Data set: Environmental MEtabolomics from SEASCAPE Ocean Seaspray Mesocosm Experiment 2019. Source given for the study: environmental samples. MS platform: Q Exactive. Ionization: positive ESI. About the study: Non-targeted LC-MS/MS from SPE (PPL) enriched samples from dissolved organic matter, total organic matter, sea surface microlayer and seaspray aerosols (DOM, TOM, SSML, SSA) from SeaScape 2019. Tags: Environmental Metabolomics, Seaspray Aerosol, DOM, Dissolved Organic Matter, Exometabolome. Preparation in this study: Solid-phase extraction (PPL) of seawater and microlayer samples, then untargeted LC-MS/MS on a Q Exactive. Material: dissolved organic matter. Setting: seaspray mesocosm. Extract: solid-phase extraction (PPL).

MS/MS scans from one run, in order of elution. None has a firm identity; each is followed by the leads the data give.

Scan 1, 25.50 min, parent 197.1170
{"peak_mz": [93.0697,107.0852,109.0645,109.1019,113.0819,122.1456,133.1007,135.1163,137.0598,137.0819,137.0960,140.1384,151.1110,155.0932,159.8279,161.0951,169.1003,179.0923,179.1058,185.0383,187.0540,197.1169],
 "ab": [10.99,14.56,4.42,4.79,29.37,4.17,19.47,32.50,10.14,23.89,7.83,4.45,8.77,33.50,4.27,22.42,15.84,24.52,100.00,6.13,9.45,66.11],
 "assignment": ["C7H9+","C8H11+ (loss of C3H6O3)","C7H9O+ (loss of C4H8O2)","","","","C10H13+ (loss of CH2O2 + H2O)","C10H15+ (loss of CH2O3)","C8H9O2+ (loss of C3H8O)","","C9H13O+ (loss of C2H4O2)","","C10H15O+ (loss of CH2O2)","","","C11H13O+ (loss of 2 H2O)","","","C11H15O2+ (loss of H2O)","","","precursor"]}
Annotation: [M+H]+ of C11H16O3; best candidate, uncertain: Loliolide, CC1(C)CC(O)CC2(C)OC(=O)C=C12. (p = 0.59).
Possible structures for C11H16O3 [M+H]+ (probability): 0.59 Loliolide, CC1(C)CC(O)CC2(C)OC(=O)C=C12; 0.41 not listed

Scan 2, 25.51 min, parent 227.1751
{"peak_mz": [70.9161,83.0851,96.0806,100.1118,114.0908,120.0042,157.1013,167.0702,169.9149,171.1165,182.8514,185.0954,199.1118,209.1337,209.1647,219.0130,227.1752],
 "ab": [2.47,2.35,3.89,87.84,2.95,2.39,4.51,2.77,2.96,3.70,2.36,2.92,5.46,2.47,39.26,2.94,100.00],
 "assignment": ["","","C6H10N+","C6H14N+","","","","","","","","","","","C12H21N2O+ (loss of H2O)","","precursor"]}
Annotation: C12H23N2O2+; most likely C12H22N2O2 as [M+H]+. No structure assigned. (p = 0.81).
Possible structures for C12H22N2O2 [M+H]+ (probability): 0.37 1,8-diazacyclotetradecane-2,7-dione, O=C1CCCCC(=O)NCCCCCCN1; 0.63 not listed

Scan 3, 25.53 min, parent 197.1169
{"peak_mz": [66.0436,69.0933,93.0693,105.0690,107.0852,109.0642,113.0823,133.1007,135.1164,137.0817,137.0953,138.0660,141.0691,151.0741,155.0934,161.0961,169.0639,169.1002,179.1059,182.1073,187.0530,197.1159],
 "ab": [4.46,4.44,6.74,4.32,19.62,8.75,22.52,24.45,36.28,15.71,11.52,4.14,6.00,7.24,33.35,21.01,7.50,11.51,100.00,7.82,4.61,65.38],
 "assignment": ["","","C7H9+","C8H9+ (loss of C3H8O3)","C8H11+ (loss of C3H6O3)","C7H9O+ (loss of C4H8O2)","","C10H13+ (loss of CH2O2 + H2O)","C10H15+ (loss of CH2O3)","","C9H13O+ (loss of C2H4O2)","","","C9H11O2+ (loss of C2H6O)","","C11H13O+ (loss of 2 H2O)","","","C11H15O2+ (loss of H2O)","","","precursor"]}
Annotation: [M+H]+ of C11H16O3; best candidate, uncertain: Loliolide, CC1(C)CC(O)CC2(C)OC(=O)C=C12. (p = 0.60).
Possible structures for C11H16O3 [M+H]+ (probability): 0.60 Loliolide, CC1(C)CC(O)CC2(C)OC(=O)C=C12; 0.40 not listed

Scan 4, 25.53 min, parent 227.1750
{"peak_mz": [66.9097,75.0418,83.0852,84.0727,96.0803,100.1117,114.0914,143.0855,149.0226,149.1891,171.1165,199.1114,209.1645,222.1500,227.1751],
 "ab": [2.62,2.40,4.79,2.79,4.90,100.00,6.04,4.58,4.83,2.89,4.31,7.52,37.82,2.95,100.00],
 "assignment": ["","","C6H11+","","C6H10N+","C6H14N+","C6H12NO+","","","","","","C12H21N2O+ (loss of H2O)","","precursor"]}
Annotation: C12H23N2O2+; most likely C12H22N2O2 as [M+H]+. No structure assigned. (p = 0.81).
Possible structures for C12H22N2O2 [M+H]+ (probability): 0.37 1,8-diazacyclotetradecane-2,7-dione, O=C1CCCCC(=O)NCCCCCCN1; 0.63 not listed

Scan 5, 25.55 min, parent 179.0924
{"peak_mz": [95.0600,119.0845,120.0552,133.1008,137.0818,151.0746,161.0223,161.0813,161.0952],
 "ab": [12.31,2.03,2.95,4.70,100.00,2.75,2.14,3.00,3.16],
 "assignment": ["C5H7N2+ (loss of C3H4N2O)","","","","C6H9N4+ (loss of C2H2O)","","","",""]}
Annotation: C8H11N4O+; most likely C8H10N4O as [M+H]+. No structure assigned. (p = 0.89)

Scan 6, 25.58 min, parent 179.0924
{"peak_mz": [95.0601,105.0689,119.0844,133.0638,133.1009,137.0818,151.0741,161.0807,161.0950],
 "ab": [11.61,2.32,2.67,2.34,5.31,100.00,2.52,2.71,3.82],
 "assignment": ["C5H7N2+ (loss of C3H4N2O)","","","","","C6H9N4+ (loss of C2H2O)","","",""]}
Annotation: C8H11N4O+; most likely C8H10N4O as [M+H]+. No structure assigned. (p = 0.89)

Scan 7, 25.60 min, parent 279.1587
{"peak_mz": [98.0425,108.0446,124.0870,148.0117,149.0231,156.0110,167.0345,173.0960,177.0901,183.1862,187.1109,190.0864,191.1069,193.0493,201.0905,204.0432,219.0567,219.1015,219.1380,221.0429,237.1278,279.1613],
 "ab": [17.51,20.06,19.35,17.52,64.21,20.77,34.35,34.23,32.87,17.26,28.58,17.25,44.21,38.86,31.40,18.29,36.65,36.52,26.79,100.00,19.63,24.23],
 "assignment": ["","","","","C8H5O3+","","","C12H13O+","C11H13O2+","","C13H15O+ (loss of C3H8O3)","","C12H15O2+ (loss of C4H8O2)","C10H9O4+ (loss of C6H14)","C13H13O2+ (loss of C3H10O2)","","","C13H15O3+ (loss of C3H8O)","C14H19O2+ (loss of C2H4O2)","","","precursor"]}
Annotation: Best ion formula, uncertain: C16H23O4+. (p = 0.63)

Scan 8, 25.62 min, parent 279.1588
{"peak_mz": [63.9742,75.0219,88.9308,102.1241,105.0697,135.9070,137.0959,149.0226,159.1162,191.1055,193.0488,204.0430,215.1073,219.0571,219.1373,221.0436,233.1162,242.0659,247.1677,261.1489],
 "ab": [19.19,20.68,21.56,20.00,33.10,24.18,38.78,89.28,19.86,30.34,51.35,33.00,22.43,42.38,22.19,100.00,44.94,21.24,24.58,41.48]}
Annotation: Ion formula C16H23O4+; adduct and structure open.

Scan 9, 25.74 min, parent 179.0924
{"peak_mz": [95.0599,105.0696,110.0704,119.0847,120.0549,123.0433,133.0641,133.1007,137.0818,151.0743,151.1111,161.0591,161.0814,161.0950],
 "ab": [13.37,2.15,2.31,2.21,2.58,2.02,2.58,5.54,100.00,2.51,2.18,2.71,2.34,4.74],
 "assignment": ["C5H7N2+ (loss of C3H4N2O)","","","","","","","","C6H9N4+ (loss of C2H2O)","","","","",""]}
Annotation: C8H11N4O+; most likely C8H10N4O as [M+H]+. No structure assigned. (p = 0.89)

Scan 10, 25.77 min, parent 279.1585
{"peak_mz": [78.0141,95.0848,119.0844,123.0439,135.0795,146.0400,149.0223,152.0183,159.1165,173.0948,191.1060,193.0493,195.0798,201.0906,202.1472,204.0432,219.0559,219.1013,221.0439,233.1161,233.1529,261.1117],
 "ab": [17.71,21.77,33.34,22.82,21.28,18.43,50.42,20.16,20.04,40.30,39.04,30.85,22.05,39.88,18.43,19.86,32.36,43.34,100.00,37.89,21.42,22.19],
 "assignment": ["","C7H11+","C9H11+","C7H7O2+","C9H11O+","","C8H5O3+","","C12H15+","C12H13O+","C12H15O2+ (loss of C4H8O2)","C10H9O4+ (loss of C6H14)","C14H11O+ (loss of C2H12O3)","C13H13O2+ (loss of C3H10O2)","","","","C13H15O3+ (loss of C3H8O)","","C14H17O3+ (loss of C2H6O)","C15H21O2+ (loss of CH2O2)",""]}
Annotation: Ion formula C16H23O4+; adduct and structure open. (p = 0.99)

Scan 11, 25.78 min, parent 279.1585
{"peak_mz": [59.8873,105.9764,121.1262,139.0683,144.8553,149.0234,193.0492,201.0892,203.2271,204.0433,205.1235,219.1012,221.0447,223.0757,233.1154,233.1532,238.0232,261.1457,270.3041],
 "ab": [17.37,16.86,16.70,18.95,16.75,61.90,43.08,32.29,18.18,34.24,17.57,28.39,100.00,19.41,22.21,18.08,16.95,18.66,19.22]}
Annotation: C16H23O4+; most likely C16H22O4 as [M+H]+. No structure assigned.

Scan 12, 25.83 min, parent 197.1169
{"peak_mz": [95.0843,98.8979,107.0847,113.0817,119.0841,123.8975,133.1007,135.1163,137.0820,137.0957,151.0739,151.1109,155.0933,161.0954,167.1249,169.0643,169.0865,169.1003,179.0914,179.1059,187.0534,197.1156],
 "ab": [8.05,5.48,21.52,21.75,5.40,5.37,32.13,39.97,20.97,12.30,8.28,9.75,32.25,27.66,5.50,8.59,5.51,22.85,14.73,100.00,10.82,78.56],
 "assignment": ["C7H11+","","C8H11+ (loss of C3H6O3)","","","","C10H13+ (loss of CH2O2 + H2O)","C10H15+ (loss of CH2O3)","","C9H13O+ (loss of C2H4O2)","C9H11O2+ (loss of C2H6O)","C10H15O+ (loss of CH2O2)","","C11H13O+ (loss of 2 H2O)","","","","","","C11H15O2+ (loss of H2O)","","precursor"]}
Annotation: [M+H]+ of C11H16O3, probably Loliolide, CC1(C)CC(O)CC2(C)OC(=O)C=C12. This scan alone may not settle the call. (p = 0.83).
Possible structures for C11H16O3 [M+H]+ (probability): 0.83 Loliolide, CC1(C)CC(O)CC2(C)OC(=O)C=C12; 0.17 not listed

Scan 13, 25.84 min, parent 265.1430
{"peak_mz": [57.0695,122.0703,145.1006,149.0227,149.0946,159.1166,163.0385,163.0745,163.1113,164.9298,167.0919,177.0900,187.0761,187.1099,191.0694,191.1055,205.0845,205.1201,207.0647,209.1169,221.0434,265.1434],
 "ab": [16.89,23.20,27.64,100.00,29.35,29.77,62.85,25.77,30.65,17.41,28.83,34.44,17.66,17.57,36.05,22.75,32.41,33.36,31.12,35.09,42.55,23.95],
 "assignment": ["C4H9+","","C11H13+","C8H5O3+","C10H13O+","C12H15+","C9H7O3+","C10H11O2+","C11H15O+","","","C11H13O2+ (loss of C4H8O2)","","","C11H11O3+ (loss of C4H10O)","C12H15O2+ (loss of C3H6O2)","C12H13O3+ (loss of C3H8O)","","C11H11O4+ (loss of C4H10)","C12H17O3+ (loss of C3H4O)","","precursor"]}
Annotation: C15H21O4+; most likely C15H20O4 as [M+H]+. No structure assigned. (p = 0.77).
Possible structures for C15H20O4 [M+H]+ (probability): 0.10 2-O-hexyl 1-O-methyl benzene-1,2-dicarboxylate, CCCCCCOC(=O)c1ccccc1C(=O)OC; 0.05 CCCCOC(=O)c1ccccc1C(=O)OCCC; 0.03 2-heptoxycarbonylbenzoic acid, CCCCCCCOC(=O)c1ccccc1C(=O)O; 0.82 not listed

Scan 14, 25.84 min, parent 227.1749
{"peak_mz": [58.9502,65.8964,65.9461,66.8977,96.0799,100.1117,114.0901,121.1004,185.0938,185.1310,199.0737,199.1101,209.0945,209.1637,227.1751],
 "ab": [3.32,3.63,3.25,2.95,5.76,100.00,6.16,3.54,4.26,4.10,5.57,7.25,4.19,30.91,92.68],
 "assignment": ["","","","","C6H10N+","C6H14N+","C6H12NO+","","","","","","","C12H21N2O+ (loss of H2O)","precursor"]}
Annotation: C12H23N2O2+; most likely C12H22N2O2 as [M+H]+. No structure assigned. This scan alone may not settle the call. (p = 0.78)

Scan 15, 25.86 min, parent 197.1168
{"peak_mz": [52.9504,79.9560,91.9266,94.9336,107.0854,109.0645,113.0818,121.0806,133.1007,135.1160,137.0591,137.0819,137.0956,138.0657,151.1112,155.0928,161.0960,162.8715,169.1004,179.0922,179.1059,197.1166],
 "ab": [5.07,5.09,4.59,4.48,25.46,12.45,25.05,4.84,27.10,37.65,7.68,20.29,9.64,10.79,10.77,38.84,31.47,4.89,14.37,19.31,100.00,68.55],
 "assignment": ["","","","","C8H11+ (loss of C3H6O3)","C7H9O+ (loss of C4H8O2)","","","C10H13+ (loss of CH2O2 + H2O)","C10H15+ (loss of CH2O3)","C8H9O2+ (loss of C3H8O)","","C9H13O+ (loss of C2H4O2)","","C10H15O+ (loss of CH2O2)","","C11H13O+ (loss of 2 H2O)","","","","C11H15O2+ (loss of H2O)","precursor"]}
Annotation: [M+H]+ of C11H16O3; best candidate, uncertain: Loliolide, CC1(C)CC(O)CC2(C)OC(=O)C=C12. (p = 0.58).
Possible structures for C11H16O3 [M+H]+ (probability): 0.58 Loliolide, CC1(C)CC(O)CC2(C)OC(=O)C=C12; 0.42 not listed

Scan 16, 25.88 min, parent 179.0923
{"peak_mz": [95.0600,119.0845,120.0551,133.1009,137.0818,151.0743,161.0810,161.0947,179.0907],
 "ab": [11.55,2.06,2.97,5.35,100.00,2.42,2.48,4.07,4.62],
 "assignment": ["C5H7N2+ (loss of C3H4N2O)","","","","C6H9N4+ (loss of C2H2O)","","","","precursor"]}
Annotation: C8H11N4O+; most likely C8H10N4O as [M+H]+. No structure assigned. (p = 0.89)

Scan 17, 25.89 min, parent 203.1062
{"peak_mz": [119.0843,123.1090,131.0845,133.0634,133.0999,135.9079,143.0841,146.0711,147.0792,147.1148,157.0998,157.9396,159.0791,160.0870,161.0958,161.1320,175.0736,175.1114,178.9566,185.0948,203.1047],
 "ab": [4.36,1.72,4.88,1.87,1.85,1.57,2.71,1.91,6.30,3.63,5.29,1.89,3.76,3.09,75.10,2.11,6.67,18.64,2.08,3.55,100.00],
 "assignment": ["C9H11+ (loss of C4H4O2)","","C10H11+ (loss of C3H4O2)","","","","","","C10H11O+ (loss of C3H4O)","","C12H13+ (loss of CH2O2)","","C11H11O+ (loss of C2H4O)","","C11H13O+ (loss of C2H2O)","","","C12H15O+ (loss of CO)","","C13H13O+ (loss of H2O)","precursor"]}
Annotation: Ion formula C13H15O2+; adduct and structure open. This scan alone may not settle the call. (p = 0.98)

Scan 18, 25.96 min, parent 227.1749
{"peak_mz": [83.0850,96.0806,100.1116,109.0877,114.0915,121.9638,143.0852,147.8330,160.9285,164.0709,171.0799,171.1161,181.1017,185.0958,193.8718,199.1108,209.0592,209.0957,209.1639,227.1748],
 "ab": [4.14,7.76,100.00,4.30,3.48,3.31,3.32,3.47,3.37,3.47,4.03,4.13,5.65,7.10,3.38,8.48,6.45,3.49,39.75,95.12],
 "assignment": ["C6H11+","C6H10N+","C6H14N+","","","","","","","","","","","","","","","","C12H21N2O+ (loss of H2O)","precursor"]}
Annotation: C12H23N2O2+; most likely C12H22N2O2 as [M+H]+. No structure assigned. This scan alone may not settle the call. (p = 0.78)

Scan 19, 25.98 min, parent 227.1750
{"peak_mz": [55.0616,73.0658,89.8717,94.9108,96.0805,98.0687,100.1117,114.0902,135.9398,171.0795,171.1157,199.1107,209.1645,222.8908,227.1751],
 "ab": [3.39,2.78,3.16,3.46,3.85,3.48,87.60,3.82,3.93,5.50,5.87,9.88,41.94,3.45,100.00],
 "assignment": ["","","","","C6H10N+","","C6H14N+","C6H12NO+","","","","","C12H21N2O+ (loss of H2O)","","precursor"]}
Annotation: C12H23N2O2+; most likely C12H22N2O2 as [M+H]+. No structure assigned. This scan alone may not settle the call. (p = 0.78)

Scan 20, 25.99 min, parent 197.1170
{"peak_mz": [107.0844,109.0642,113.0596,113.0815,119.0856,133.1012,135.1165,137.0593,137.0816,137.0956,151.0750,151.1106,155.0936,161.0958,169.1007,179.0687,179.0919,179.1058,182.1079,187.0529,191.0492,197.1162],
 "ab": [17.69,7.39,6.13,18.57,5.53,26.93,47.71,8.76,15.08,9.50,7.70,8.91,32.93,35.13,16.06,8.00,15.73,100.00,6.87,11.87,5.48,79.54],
 "assignment": ["C8H11+ (loss of C3H6O3)","C7H9O+ (loss of C4H8O2)","C6H9O2+ (loss of C5H8O)","","C9H11+ (loss of C2H6O3)","C10H13+ (loss of CH2O2 + H2O)","C10H15+ (loss of CH2O3)","C8H9O2+ (loss of C3H8O)","","C9H13O+ (loss of C2H4O2)","C9H11O2+ (loss of C2H6O)","C10H15O+ (loss of CH2O2)","","C11H13O+ (loss of 2 H2O)","","","","C11H15O2+ (loss of H2O)","","","","precursor"]}
Annotation: [M+H]+ of C11H16O3; best candidate, uncertain: Loliolide, CC1(C)CC(O)CC2(C)OC(=O)C=C12. (p = 0.60).
Possible structures for C11H16O3 [M+H]+ (probability): 0.60 Loliolide, CC1(C)CC(O)CC2(C)OC(=O)C=C12; 0.40 not listed

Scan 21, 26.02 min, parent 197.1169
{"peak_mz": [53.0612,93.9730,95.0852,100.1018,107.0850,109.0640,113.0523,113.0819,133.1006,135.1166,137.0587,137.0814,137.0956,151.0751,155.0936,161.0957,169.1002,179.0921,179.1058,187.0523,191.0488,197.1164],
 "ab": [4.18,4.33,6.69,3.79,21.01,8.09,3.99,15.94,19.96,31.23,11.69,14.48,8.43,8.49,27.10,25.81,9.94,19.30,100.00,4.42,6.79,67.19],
 "assignment": ["","","C7H11+","","C8H11+ (loss of C3H6O3)","C7H9O+ (loss of C4H8O2)","","","C10H13+ (loss of CH2O2 + H2O)","C10H15+ (loss of CH2O3)","C8H9O2+ (loss of C3H8O)","","C9H13O+ (loss of C2H4O2)","C9H11O2+ (loss of C2H6O)","","C11H13O+ (loss of 2 H2O)","","","C11H15O2+ (loss of H2O)","","","precursor"]}
Annotation: [M+H]+ of C11H16O3; best candidate, uncertain: Loliolide, CC1(C)CC(O)CC2(C)OC(=O)C=C12. (p = 0.59).
Possible structures for C11H16O3 [M+H]+ (probability): 0.59 Loliolide, CC1(C)CC(O)CC2(C)OC(=O)C=C12; 0.41 not listed

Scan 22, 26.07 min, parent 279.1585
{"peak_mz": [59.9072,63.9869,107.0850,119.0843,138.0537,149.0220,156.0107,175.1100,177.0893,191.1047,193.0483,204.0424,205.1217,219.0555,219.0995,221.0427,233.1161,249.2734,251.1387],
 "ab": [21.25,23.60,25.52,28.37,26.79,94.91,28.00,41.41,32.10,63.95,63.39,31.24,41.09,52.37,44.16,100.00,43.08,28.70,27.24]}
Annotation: Ion formula C16H23O4+; adduct and structure open. This scan alone may not settle the call.
